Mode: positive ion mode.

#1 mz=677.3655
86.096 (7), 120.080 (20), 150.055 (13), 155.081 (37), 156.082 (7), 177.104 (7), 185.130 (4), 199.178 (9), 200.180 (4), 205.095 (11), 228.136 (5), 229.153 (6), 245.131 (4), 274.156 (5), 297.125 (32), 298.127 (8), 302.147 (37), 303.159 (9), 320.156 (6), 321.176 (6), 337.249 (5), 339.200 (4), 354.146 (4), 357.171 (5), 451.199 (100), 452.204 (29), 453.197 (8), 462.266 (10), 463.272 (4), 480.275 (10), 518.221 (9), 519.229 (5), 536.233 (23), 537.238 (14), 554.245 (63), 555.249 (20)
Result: C33H53N6O7S+; most likely C33H52N6O7S as [M+H]+. No structure assigned. Class: Polypeptides. (p = 0.88). It comes off at 3.9 min.
Peak assignments: 86.096 C5H12N+; 120.080 C8H10N+; 150.055 C8H8NO2+; 155.081 C7H11N2O2+; 518.221 C27H36NO7S+

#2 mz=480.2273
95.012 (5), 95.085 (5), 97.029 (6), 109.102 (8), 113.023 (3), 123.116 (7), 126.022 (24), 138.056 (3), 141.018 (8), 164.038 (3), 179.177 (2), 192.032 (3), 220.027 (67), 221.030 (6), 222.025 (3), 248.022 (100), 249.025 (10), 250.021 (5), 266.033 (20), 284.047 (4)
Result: Low-mass fragments fit 109.102 C8H13+. Ranked ion formulas (unconfirmed): C21H38NO9S+, score 0.27. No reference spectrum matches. It comes off at 4.6 min.

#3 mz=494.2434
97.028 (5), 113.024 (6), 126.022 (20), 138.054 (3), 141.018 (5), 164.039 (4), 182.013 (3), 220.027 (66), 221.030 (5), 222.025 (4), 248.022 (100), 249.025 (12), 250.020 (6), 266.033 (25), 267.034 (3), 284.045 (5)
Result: Low-mass fragments fit 113.024 C5H5O3+. Ranked ion formulas (unconfirmed): C22H40NO9S+, score 0.25; C22H42NO7P2+, score 0.15. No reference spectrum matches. It comes off at 5.1 min.

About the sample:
Source: Mus musculus
Acquired on: impact
Preparation in this study: C18 reversed-phase UHPLC, Bruker Maxis Impact QTOF, positive polarity data-dependent MS/MS; 5 µL injection; samples in 96-well plates.
Run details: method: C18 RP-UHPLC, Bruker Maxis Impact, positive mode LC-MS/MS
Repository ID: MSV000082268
